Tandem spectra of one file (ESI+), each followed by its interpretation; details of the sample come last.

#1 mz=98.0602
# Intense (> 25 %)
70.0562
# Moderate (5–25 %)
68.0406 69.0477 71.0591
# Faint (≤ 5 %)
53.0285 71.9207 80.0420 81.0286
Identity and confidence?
The ion is C5H8NO+. A better scan would help confirm this. Some main peaks are unassigned, so the spectrum may be mixed. It comes off at 1.2 min.

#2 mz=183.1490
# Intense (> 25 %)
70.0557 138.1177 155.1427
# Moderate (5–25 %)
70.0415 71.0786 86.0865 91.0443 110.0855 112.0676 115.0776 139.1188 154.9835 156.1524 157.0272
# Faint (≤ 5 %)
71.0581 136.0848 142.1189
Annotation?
The ion is C10H19N2O+. A better scan would help confirm this. It comes off at 1.2 min.

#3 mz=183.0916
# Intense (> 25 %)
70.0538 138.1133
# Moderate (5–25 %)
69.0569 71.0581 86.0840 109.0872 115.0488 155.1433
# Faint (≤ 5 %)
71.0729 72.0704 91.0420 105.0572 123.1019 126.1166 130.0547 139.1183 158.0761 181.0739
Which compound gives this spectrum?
[M+H]+ of C12H10N2; a weak lead is Harman, Cc1nccc2c1[nH]c1ccccc12 or something close to it. A better scan would help confirm this. (p = 0.60). It comes off at 1.2 min.
Possible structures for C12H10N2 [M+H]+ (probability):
- Harman, Cc1nccc2c1[nH]c1ccccc12, p=39%
- Marinoquinoline A, Cc1nc2ccccc2c2cc[nH]c12, p=7%
- none of these, p=54%

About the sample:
Organism: Antarctic bacteria
MS platform: Agilent QTOF
Title: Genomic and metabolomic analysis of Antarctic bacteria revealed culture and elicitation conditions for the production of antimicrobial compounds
Tags: Metabolome, Antarctic, Bacteria
